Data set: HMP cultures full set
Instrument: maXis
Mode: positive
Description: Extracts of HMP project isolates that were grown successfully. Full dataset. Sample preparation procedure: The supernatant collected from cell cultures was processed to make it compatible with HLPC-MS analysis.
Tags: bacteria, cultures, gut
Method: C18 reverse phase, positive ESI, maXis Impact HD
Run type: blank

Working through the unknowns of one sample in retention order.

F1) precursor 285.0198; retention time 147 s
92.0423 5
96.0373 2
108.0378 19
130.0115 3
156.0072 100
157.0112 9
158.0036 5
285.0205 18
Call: Tentatively Sulfachloropyridazine, Nc1ccc(S(=O)(=O)Nc2ccc(Cl)nn2)cc1 (C10H9ClN4O2S, [M+H]+).
Structure candidates for C10H9ClN4O2S [M+H]+, most likely first: Sulfachloropyridazine, Nc1ccc(S(=O)(=O)Nc2ccc(Cl)nn2)cc1: 65%; none of these: 35%

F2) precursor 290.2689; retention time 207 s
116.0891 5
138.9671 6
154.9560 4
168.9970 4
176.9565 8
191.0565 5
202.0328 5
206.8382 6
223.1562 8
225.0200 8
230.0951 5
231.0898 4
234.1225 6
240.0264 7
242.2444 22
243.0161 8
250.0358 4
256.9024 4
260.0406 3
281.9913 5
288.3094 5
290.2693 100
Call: Best ion formula, uncertain: C16H36NO3+. This scan alone may not settle the call.

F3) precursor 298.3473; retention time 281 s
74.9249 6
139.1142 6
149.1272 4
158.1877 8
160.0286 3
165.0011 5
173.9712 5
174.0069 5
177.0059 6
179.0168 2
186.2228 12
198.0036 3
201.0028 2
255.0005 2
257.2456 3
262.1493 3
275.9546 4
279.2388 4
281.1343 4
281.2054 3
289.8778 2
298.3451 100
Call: Best ion formula, uncertain: C20H44N+.

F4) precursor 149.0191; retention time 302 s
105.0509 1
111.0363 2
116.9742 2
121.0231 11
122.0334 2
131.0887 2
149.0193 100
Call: Precursor loses CO to 121.0231. Candidate ion formulas, none certain: C3H5N2O5+, score 0.14. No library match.

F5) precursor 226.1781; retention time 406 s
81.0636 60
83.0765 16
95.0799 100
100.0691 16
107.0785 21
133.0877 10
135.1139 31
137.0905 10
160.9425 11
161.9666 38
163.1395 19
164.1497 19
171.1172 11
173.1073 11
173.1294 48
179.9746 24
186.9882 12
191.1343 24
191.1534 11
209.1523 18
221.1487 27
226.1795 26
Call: Best ion formula, uncertain: C13H24NO2+. This scan alone may not settle the call. Much of the strong signal is not assigned to this ion.

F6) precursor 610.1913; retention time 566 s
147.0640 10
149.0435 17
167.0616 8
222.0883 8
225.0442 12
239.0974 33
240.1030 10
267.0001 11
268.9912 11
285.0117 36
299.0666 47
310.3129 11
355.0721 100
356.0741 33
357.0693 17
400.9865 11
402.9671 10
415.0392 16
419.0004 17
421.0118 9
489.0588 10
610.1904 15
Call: Reads as siloxane background ion.

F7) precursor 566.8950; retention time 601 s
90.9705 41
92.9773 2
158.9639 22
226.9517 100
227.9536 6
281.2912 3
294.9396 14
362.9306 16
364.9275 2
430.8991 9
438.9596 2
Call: Reads as inorganic or metal-containing ion.
